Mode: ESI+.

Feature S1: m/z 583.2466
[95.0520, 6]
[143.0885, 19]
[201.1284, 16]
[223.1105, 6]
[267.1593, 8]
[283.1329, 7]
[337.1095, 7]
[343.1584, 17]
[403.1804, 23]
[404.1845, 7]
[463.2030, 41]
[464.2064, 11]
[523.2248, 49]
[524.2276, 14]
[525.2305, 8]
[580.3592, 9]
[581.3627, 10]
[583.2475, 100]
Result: Mass differences fit C2H4O2 to 523.2248, C6H12O6 to 403.1804. Tentative formulas, best first: C26H39N4O9S+ 0.26. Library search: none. Observed at 5.0 min.

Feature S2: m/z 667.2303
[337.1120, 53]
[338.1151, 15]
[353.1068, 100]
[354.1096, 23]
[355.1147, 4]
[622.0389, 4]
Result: Tentative formulas, best first: C25H39N4O17+ 0.12. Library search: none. Observed at 5.2 min.

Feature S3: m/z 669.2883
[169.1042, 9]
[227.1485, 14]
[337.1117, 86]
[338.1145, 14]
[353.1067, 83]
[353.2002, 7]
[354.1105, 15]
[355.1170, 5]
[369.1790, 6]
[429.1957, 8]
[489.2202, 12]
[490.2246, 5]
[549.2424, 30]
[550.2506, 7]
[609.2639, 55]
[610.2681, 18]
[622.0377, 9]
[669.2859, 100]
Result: Mass differences fit C2H4O2 to 609.2639, C6H12O6 to 489.2202. Formula: undetermined. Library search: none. Observed at 5.3 min.

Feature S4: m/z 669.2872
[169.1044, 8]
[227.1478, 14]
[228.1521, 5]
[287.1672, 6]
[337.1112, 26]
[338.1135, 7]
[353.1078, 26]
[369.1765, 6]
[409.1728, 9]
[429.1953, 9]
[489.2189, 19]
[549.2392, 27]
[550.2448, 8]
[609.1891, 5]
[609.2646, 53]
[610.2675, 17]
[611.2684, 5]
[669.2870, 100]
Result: Mass differences fit C2H4O2 to 609.2646, C6H12O6 to 489.2189. Formula: undetermined. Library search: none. Observed at 5.3 min.

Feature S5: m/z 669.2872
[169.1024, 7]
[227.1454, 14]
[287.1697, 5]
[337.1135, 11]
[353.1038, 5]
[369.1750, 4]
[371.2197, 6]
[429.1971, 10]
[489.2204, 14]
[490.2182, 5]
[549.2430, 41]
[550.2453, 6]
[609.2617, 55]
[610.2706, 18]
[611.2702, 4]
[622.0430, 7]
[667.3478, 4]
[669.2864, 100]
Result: Mass differences fit C2H4O2 to 609.2617, C6H12O6 to 489.2204. Formula: undetermined. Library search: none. Observed at 5.4 min.

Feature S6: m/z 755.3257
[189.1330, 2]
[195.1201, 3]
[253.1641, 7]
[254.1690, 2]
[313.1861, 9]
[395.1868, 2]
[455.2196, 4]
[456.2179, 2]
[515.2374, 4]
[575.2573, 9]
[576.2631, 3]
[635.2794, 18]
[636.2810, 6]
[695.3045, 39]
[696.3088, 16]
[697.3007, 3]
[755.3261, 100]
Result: Mass differences fit C2H4O2 to 695.3045, C6H12O6 to 575.2573. Formula: undetermined. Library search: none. Observed at 5.5 min.

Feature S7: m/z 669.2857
[335.1978, 19]
[337.1120, 25]
[351.2224, 10]
[352.2278, 10]
[353.2059, 48] C21H30NaO3+
[355.2517, 11] C20H35O5+
[371.2195, 86]
[372.2185, 13]
[429.1969, 12] C17H33O12+
[489.2176, 20] C26H33O9+
[549.2465, 37]
[550.2529, 10]
[609.2668, 41] C32H42NaO10+ loss of C2H4O2
[610.2693, 19]
[622.0363, 19]
[666.3833, 10]
[667.3560, 15]
[669.2899, 100] C34H46NaO12+ precursor
Result: Tentative composition C34H46NaO12+. (p = 0.58). Observed at 5.5 min.

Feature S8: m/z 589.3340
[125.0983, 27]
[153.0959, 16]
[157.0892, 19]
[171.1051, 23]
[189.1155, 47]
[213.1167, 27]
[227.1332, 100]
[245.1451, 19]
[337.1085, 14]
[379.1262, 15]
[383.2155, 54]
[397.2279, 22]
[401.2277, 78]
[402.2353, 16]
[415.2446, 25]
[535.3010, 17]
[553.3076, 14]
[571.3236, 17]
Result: Mass differences fit H2O to 571.3236, 3 H2O to 535.3010. Tentative formulas, best first: C38H42FN4O+ 0.17. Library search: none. Observed at 5.6 min.

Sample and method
Source: Homo sapiens
Instrument: maXis
Preparation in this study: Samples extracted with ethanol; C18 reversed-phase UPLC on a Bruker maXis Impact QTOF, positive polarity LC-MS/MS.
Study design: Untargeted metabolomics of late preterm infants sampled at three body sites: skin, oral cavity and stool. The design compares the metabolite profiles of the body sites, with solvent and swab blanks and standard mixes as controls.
Clinical group: healthy late preterm infant
Material: skin swab
Method: C18 RP-UPLC maXis Impact positive mode
